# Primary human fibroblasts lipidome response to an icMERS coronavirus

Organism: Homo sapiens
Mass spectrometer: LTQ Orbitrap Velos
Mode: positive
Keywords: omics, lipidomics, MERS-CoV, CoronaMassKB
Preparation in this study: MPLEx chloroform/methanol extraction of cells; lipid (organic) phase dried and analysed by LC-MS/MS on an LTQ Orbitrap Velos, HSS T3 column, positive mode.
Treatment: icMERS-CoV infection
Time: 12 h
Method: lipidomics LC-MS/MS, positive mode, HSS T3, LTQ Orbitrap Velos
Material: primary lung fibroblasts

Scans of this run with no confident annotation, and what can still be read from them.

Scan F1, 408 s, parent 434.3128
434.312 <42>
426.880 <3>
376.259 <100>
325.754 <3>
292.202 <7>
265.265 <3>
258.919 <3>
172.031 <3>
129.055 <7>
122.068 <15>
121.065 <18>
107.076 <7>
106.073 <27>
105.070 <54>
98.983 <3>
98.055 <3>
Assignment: Small ions: 129.055 C6H9O3+, 121.065 C8H9O+, 105.070 C8H9+.

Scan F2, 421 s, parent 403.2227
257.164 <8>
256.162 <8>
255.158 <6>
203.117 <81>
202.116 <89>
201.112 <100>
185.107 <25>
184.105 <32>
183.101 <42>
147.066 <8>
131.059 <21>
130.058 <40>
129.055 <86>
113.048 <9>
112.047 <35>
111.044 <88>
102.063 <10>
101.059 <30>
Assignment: Reads as magnesium adduct ion (MgC16H35N4O4S+). Estimated probability 0.52.

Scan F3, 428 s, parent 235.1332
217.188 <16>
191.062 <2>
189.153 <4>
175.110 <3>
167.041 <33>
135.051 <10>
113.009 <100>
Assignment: The ion is C14H19O3+. A better scan would help confirm this. Some main peaks are unassigned, so the spectrum may be mixed.

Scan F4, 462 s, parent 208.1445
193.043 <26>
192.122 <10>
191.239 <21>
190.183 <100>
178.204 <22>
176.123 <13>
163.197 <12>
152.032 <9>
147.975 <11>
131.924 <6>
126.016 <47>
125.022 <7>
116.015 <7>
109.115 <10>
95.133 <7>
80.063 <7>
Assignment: Ion formula probably C11H18N3O+. A better scan would help confirm this. Some main peaks are unassigned, so the spectrum may be mixed.

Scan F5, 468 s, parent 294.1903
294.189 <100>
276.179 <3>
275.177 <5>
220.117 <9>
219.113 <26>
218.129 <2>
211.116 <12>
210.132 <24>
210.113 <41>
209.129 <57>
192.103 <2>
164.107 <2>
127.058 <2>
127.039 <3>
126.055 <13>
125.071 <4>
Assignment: Small ions: 125.071 C6H9N2O+.

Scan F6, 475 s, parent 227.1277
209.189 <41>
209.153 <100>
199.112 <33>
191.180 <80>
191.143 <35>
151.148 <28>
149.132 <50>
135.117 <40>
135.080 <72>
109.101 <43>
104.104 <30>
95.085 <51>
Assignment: Ion formula probably C12H19O4+. A better scan would help confirm this.

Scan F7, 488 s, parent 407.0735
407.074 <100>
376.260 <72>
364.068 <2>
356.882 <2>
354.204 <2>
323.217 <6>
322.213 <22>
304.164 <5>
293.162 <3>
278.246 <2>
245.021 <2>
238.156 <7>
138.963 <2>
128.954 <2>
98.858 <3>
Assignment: The ion is C20H16NaO8+. Another ion of the same compound would help confirm this.

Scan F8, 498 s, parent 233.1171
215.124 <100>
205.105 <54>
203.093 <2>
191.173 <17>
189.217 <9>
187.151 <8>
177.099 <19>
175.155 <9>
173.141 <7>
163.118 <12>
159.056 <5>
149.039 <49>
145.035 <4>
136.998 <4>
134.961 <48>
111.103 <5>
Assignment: The ion is C14H17O3+. A better scan would help confirm this. Some main peaks are unassigned, so the spectrum may be mixed.

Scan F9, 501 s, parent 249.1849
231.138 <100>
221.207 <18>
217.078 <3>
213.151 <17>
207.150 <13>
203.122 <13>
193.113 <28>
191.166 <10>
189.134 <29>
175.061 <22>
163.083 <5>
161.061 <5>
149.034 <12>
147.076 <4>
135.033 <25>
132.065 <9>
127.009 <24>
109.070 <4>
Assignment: The ion is C16H25O2+. A better scan would help confirm this. Some main peaks are unassigned, so the spectrum may be mixed.

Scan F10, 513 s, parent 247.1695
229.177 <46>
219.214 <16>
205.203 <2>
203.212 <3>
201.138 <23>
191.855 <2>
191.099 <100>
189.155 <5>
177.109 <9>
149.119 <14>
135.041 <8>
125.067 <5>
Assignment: The ion is C16H23O2+. A better scan would help confirm this. Some main peaks are unassigned, so the spectrum may be mixed.

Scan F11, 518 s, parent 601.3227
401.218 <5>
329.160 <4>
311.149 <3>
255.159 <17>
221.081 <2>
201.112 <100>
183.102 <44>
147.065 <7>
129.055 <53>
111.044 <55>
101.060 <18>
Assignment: [M+H]+ of C30H48O12, probably (AA-BD)3 cyclic, O=C1CCCCC(=O)OCCCCOC(=O)CCCCC(=O)OCCCCOC(=O)CCCCC(=O)OCCCCO1. Class: Carboxylic acids and derivatives. Estimated probability 0.81.
Candidates for C30H48O12 [M+H]+, with the chance of each: (AA-BD)3 cyclic, O=C1CCCCC(=O)OCCCCOC(=O)CCCCC(=O)OCCCCOC(=O)CCCCC(=O)OCCCCO1: 0.81; not listed: 0.19
Fragment ions: m/z 101.060 C5H9O2+; m/z 111.044 C6H7O2+; m/z 129.055 C6H9O3+; m/z 147.065 C6H11O4+; m/z 183.102 C10H15O3+; m/z 201.112 C10H17O4+; m/z 255.159 C14H23O4+; m/z 401.218 C20H33O8+

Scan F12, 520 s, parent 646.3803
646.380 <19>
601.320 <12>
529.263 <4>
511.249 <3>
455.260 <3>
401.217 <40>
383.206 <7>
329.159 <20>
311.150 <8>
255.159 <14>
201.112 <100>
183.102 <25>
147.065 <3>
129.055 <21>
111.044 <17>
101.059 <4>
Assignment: Ion formula probably C32H56NO12+. Estimated probability 0.65.
Candidates for C32H52O12 [M+NH4]+, with the chance of each: O=C1CCCCCCC(=O)OCCCCOC(=O)CCCCC(=O)OCCCCOC(=O)CCCCC(=O)OCCCCO1 (in silico): 0.10; not listed: 0.90
Fragment ions: m/z 101.059 C5H9O2+; m/z 111.044 C6H7O2+; m/z 129.055 C6H9O3+; m/z 183.102 C10H15O3+; m/z 201.112 C10H17O4+; m/z 255.159 C14H23O4+; m/z 311.150 C16H23O6+; m/z 329.159 C16H25O7+; m/z 383.206 C20H31O7+; m/z 401.217 C20H33O8+; m/z 529.263 C26H41O11+ loss of C6H15NO; m/z 601.320 C30H49O12+ loss of C2H7N; m/z 646.380 precursor

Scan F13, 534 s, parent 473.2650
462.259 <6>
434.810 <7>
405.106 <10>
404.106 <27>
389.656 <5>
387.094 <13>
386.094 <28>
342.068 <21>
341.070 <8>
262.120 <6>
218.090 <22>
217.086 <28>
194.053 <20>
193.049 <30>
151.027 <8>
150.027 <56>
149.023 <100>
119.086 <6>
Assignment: Small ions: 119.086 C9H11+. Candidate ion formulas, none certain: C26H37N2O6+ (score 0.24, explains 52%).

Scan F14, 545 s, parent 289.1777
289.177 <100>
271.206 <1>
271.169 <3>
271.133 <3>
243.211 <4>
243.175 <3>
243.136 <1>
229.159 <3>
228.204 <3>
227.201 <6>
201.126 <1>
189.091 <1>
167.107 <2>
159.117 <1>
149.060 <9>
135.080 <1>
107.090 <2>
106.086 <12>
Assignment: Mass differences fit C2H6O to 243.136. Small ions: 167.107 C10H15O2+.

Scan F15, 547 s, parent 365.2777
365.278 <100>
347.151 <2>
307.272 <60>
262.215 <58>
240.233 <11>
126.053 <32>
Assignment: [M+Na]+ of C19H38N2O3; probably Lauramidopropyl betaine, CCCCCCCCCCCC(=O)NCCC[N+](C)(C)CC(=O)[O-] or a near isomer. Class: Carboxylic acids and derivatives. Estimated probability 0.75.
Candidates for C19H38N2O3 [M+Na]+, with the chance of each: Lauramidopropyl betaine, CCCCCCCCCCCC(=O)NCCC[N+](C)(C)CC(=O)[O-]: 0.75; not listed: 0.25
Fragment ions: m/z 126.053 C4H9NNaO2+; m/z 240.233 C15H30NO+ loss of C4H8NNaO2; m/z 262.215 C15H29NNaO+ loss of C4H9NO2; m/z 307.272 C17H36N2NaO+ loss of C2H2O2; m/z 365.278 precursor

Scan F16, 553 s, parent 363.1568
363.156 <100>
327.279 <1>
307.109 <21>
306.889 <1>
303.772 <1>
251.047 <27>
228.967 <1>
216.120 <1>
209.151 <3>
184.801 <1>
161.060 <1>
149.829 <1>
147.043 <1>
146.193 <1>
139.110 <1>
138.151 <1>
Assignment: The ion is C21H24NaO4+. Another ion of the same compound would help confirm this.

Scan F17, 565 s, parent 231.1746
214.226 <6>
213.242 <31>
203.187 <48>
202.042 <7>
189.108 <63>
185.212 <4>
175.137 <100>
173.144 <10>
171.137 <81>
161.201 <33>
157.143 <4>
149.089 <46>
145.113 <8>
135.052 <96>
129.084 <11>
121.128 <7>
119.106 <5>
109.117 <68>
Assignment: The ion is C16H23O+. A better scan would help confirm this. Some main peaks are unassigned, so the spectrum may be mixed.

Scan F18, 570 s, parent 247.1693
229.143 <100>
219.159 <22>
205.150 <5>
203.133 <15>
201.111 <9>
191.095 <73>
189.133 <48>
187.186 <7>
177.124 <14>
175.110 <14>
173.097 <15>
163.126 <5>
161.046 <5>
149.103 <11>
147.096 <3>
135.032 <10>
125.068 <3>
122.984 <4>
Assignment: The ion is C16H23O2+. A better scan would help confirm this. Some main peaks are unassigned, so the spectrum may be mixed.

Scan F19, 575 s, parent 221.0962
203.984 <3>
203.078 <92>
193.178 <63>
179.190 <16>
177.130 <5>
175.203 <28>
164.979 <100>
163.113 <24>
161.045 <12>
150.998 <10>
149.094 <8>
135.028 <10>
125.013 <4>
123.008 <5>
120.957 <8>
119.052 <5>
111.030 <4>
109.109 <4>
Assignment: The ion is C16H13O+. A better scan would help confirm this. Some main peaks are unassigned, so the spectrum may be mixed.

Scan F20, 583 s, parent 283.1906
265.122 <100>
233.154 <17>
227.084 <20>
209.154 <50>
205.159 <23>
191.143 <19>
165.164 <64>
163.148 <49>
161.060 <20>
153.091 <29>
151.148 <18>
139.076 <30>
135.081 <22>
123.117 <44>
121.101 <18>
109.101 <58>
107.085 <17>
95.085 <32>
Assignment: C16H27O4+; most likely C16H26O4 as [M+H]+. No structure assigned. Estimated probability 0.84.
Fragment ions: m/z 95.085 C7H11+ loss of C9H16O4; m/z 107.085 C8H11+ loss of C8H16O4; m/z 109.101 C8H13+ loss of C8H14O4; m/z 121.101 C9H13+ loss of C7H14O4; m/z 123.117 C9H15+ loss of C7H12O4; m/z 135.081 C9H11O+ loss of C7H16O3; m/z 139.076 C8H11O2+ loss of C8H16O2; m/z 151.148 C11H19+ loss of C5H8O4; m/z 153.091 C9H13O2+ loss of C7H14O2; m/z 163.148 C12H19+ loss of C4H8O4; m/z 165.164 C12H21+ loss of C4H6O4; m/z 191.143 C13H19O+ loss of C3H8O3; m/z 205.159 C14H21O+ loss of C2H6O3; m/z 209.154 C13H21O2+ loss of C3H6O2; m/z 233.154 C15H21O2+ loss of CH6O2

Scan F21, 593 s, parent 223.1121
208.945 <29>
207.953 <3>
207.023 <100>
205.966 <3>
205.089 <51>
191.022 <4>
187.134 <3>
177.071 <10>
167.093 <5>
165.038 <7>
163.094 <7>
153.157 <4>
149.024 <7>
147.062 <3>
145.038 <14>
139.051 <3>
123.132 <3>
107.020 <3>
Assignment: Ion formula probably C16H15O+. A better scan would help confirm this. Some main peaks are unassigned, so the spectrum may be mixed.

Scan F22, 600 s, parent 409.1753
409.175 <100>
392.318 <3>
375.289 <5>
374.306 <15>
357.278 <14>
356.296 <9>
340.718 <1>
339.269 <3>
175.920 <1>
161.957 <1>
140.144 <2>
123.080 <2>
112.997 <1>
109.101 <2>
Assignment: Small ions: 123.080 C8H11O+, 109.101 C8H13+.

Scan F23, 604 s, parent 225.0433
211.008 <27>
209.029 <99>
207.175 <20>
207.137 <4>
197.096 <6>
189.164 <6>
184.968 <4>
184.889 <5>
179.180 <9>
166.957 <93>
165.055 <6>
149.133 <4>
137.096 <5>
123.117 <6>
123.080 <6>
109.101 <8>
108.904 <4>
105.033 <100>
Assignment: No annotation.

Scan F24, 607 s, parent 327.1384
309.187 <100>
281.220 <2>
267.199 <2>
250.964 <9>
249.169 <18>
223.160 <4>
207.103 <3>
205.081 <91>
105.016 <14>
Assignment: Ion formula probably C23H19O2+. A better scan would help confirm this. Some main peaks are unassigned, so the spectrum may be mixed.

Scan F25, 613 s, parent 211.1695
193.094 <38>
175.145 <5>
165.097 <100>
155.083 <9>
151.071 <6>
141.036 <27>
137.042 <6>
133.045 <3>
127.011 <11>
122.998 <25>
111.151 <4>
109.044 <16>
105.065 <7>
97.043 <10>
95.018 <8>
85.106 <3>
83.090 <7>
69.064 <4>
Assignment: The ion is C13H23O2+. A better scan would help confirm this. Some main peaks are unassigned, so the spectrum may be mixed.
